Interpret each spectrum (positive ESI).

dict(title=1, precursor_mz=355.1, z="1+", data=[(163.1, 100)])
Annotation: [M+H]+ of C16H18O9; probably Chlorogenic Acid, O=C(C=Cc1ccc(O)c(O)c1)OC1CC(O)(C(=O)O)CC(O)C1O or a near isomer. A better scan would help confirm this. Observed at 1077 s. Energy setting: 35.
Possible structures for C16H18O9 [M+H]+ (probability): Chlorogenic Acid, O=C(C=Cc1ccc(O)c(O)c1)OC1CC(O)(C(=O)O)CC(O)C1O (43%); Cryptochlorogenic acid, O=C(C=Cc1ccc(O)c(O)c1)OC1C(O)CC(O)(C(=O)O)CC1O (10%); 1-Caffeoylquinic acid, O=C(C=Cc1ccc(O)c(O)c1)OC1(C(=O)O)CC(O)C(O)C(O)C1 (8%); O=C(C=Cc1ccc(O)c(O)c1)OC1CC(O)C(C(=O)O)C(O)C1O (3%); O=C(C=Cc1ccc(O)c(O)c1)OC(=O)C1(O)CC(O)C(O)C(O)C1 (3%); something else (33%)

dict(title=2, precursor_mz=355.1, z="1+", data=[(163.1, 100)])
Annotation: Composition C16H19O9+; not identified further. A better scan would help confirm this. Observed at 1065 s. Energy setting: 35.

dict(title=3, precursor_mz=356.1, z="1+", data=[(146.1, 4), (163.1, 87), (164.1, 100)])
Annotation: Tentative composition C16H19O9+. The selected precursor is its M+1 isotope peak. Observed at 1065 s. Energy setting: 35.

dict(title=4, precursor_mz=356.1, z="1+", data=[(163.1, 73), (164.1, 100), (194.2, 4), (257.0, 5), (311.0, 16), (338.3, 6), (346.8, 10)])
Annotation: Composition C16H19O9+; not identified further. The selected precursor is its M+1 isotope peak. Observed at 1064 s. Energy setting: 35.

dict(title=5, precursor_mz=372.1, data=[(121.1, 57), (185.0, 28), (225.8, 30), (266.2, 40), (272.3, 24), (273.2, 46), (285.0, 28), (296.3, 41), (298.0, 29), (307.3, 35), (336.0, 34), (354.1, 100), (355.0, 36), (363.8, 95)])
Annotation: Composition C16H22NO9+; not identified further. Another ion of the same compound would help confirm this. Observed at 1069 s. Energy setting: 35.

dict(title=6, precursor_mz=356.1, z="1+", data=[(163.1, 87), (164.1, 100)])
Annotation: [M+H]+ of C16H18O9; probably Chlorogenic Acid, O=C(C=Cc1ccc(O)c(O)c1)OC1CC(O)(C(=O)O)CC(O)C1O or a near isomer. The selected precursor is its M+1 isotope peak. Observed at 1073 s. Energy setting: 35.

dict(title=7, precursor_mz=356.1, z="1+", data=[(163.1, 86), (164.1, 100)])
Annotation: [M+H]+ of C16H18O9; probably Chlorogenic Acid, O=C(C=Cc1ccc(O)c(O)c1)OC1CC(O)(C(=O)O)CC(O)C1O or a near isomer. The selected precursor is its M+1 isotope peak. Observed at 1074 s. Energy setting: 35.

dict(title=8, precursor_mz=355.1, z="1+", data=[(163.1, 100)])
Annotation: Composition C16H19O9+; not identified further. A better scan would help confirm this. Observed at 1059 s. Energy setting: 35.

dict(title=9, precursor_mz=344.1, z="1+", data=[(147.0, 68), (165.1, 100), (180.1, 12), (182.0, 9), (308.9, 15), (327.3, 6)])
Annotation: Tentative composition C15H22NO8+. Observed at 1047 s. Energy setting: 35.

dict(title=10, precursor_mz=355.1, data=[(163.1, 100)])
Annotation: Composition C16H19O9+; not identified further. A better scan would help confirm this. Observed at 1056 s. Energy setting: 35.

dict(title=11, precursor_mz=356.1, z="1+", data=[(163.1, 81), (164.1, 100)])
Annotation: Composition C16H19O9+; not identified further. The selected precursor is its M+1 isotope peak. Observed at 1067 s. Energy setting: 35.

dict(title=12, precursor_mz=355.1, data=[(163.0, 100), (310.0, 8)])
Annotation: Composition C16H19O9+; not identified further. A better scan would help confirm this. Observed at 1084 s. Energy setting: 35.

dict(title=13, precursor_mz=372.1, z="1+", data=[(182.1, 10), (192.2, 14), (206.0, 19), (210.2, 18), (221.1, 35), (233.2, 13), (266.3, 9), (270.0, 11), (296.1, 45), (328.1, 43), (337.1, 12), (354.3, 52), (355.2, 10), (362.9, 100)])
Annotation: Composition C16H22NO9+; not identified further. Another ion of the same compound would help confirm this. Observed at 1073 s. Energy setting: 35.

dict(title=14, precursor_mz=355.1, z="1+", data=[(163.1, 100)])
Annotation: [M+H]+ of C16H18O9; probably Chlorogenic Acid, O=C(C=Cc1ccc(O)c(O)c1)OC1CC(O)(C(=O)O)CC(O)C1O or a near isomer. A better scan would help confirm this. Observed at 1081 s. Energy setting: 35.
Possible structures for C16H18O9 [M+H]+ (probability): Chlorogenic Acid, O=C(C=Cc1ccc(O)c(O)c1)OC1CC(O)(C(=O)O)CC(O)C1O (43%); Cryptochlorogenic acid, O=C(C=Cc1ccc(O)c(O)c1)OC1C(O)CC(O)(C(=O)O)CC1O (10%); 1-Caffeoylquinic acid, O=C(C=Cc1ccc(O)c(O)c1)OC1(C(=O)O)CC(O)C(O)C(O)C1 (8%); O=C(C=Cc1ccc(O)c(O)c1)OC1CC(O)C(C(=O)O)C(O)C1O (3%); O=C(C=Cc1ccc(O)c(O)c1)OC(=O)C1(O)CC(O)C(O)C(O)C1 (3%); something else (33%)

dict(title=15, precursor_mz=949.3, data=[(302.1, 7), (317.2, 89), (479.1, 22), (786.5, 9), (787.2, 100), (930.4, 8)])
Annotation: Tentative composition C43H49O24+. Observed at 1101 s. Energy setting: 35.

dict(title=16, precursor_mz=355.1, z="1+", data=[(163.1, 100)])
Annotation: Composition C16H19O9+; not identified further. A better scan would help confirm this. Observed at 1079 s. Energy setting: 35.

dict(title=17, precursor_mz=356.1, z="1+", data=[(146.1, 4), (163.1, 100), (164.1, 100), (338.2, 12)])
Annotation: Composition C16H19O9+; not identified further. The selected precursor is its M+1 isotope peak. Observed at 1076 s. Energy setting: 35.

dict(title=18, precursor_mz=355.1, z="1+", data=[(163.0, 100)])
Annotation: Composition C16H19O9+; not identified further. A better scan would help confirm this. Observed at 1058 s. Energy setting: 35.

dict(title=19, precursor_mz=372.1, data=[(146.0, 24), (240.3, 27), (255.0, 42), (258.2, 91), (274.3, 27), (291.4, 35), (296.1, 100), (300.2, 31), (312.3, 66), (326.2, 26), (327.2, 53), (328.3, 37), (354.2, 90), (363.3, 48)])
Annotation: Composition C16H22NO9+; not identified further. Another ion of the same compound would help confirm this. Observed at 1067 s. Energy setting: 35.

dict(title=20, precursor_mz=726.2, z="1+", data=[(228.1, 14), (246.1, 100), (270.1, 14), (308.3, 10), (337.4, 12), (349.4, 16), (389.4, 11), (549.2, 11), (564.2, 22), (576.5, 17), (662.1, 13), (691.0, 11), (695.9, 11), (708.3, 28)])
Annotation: [2M+NH4]+ of C16H18O9; probably Chlorogenic Acid, O=C(C=Cc1ccc(O)c(O)c1)OC1CC(O)(C(=O)O)CC(O)C1O or a near isomer. Another ion of the same compound would help confirm this. Observed at 1070 s. Energy setting: 35.

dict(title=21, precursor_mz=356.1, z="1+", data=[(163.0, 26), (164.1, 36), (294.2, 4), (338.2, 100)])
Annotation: Composition C16H19O9+; not identified further. The selected precursor is its M+1 isotope peak. Observed at 1078 s. Energy setting: 35.

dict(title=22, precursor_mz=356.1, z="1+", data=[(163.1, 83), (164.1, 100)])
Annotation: Composition C16H19O9+; not identified further. The selected precursor is its M+1 isotope peak. Observed at 1069 s. Energy setting: 35.

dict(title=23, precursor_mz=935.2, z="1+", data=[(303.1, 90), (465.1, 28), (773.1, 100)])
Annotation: Tentative composition C42H47O24+. The spectrum may be mixed. Observed at 1050 s. Energy setting: 35.
Possible structures for C42H46O24 [M+H]+ (probability): COc1cc(C=CC(=O)OCC2OC(OC3C(Oc4c(-c5ccc(O)c(O)c5)oc5cc(OC6OC(CO)C(O)C(O)C6O)cc(O)c5c4=O)OCC(O)C3O)C(O)C(O)C2O)ccc1O (22%); COc1cc(C=CC(=O)OC2C(OC3C(Oc4c(-c5ccc(O)c(O)c5)oc5cc(OC6OC(CO)C(O)C(O)C6O)cc(O)c5c4=O)OC(CO)C(O)C3O)OCC(O)C2O)ccc1O (8%); O=C(C=Cc1ccc(O)cc1)OCC1OC(Oc2c(-c3ccc(O)c(O)c3)oc3cc(OC4OC(CO)C(O)C(O)C4O)cc(O)c3c2=O)C(OC2OC(CO)C(O)C(O)C2O)C(O)C1O (in silico) (3%); something else (67%)

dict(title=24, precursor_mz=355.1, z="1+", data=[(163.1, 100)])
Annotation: [M+H]+ of C16H18O9; probably Chlorogenic Acid, O=C(C=Cc1ccc(O)c(O)c1)OC1CC(O)(C(=O)O)CC(O)C1O or a near isomer. A better scan would help confirm this. Observed at 1063 s. Energy setting: 35.
Possible structures for C16H18O9 [M+H]+ (probability): Chlorogenic Acid, O=C(C=Cc1ccc(O)c(O)c1)OC1CC(O)(C(=O)O)CC(O)C1O (43%); Cryptochlorogenic acid, O=C(C=Cc1ccc(O)c(O)c1)OC1C(O)CC(O)(C(=O)O)CC1O (10%); 1-Caffeoylquinic acid, O=C(C=Cc1ccc(O)c(O)c1)OC1(C(=O)O)CC(O)C(O)C(O)C1 (8%); O=C(C=Cc1ccc(O)c(O)c1)OC1CC(O)C(C(=O)O)C(O)C1O (3%); O=C(C=Cc1ccc(O)c(O)c1)OC(=O)C1(O)CC(O)C(O)C(O)C1 (3%); something else (33%)

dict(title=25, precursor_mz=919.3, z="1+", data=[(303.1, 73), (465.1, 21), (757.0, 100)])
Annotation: Tentative composition C42H47O23+. A better scan would help confirm this. Observed at 1115 s. Energy setting: 35.

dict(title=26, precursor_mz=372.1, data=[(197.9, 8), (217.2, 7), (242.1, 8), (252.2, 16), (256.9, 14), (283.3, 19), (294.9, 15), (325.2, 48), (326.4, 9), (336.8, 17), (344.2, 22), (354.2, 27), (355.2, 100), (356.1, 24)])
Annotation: Composition C16H22NO9+; not identified further. Another ion of the same compound would help confirm this. Observed at 1071 s. Energy setting: 35.

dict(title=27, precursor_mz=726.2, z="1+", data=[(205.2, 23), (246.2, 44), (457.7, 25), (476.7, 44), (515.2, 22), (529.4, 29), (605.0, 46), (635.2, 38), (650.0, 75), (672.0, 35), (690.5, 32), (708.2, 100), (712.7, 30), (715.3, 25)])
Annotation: Composition C32H40NO18+; not identified further. Another ion of the same compound would help confirm this. Observed at 1072 s. Energy setting: 35.

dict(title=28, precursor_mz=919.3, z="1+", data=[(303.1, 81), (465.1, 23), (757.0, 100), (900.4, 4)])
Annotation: Tentative composition C42H47O23+. A better scan would help confirm this. Observed at 1112 s. Energy setting: 35.

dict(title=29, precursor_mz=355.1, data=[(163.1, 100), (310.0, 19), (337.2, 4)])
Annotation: Composition C16H19O9+; not identified further. A better scan would help confirm this. Observed at 1086 s. Energy setting: 35.

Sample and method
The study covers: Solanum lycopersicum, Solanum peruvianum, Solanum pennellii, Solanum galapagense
MS platform: LTQ-FT (Thermo Fisher Scientific)
Sample metadata: organism: Solanum peruvianum; cultivar: LA0372; tissue: fruit
Title: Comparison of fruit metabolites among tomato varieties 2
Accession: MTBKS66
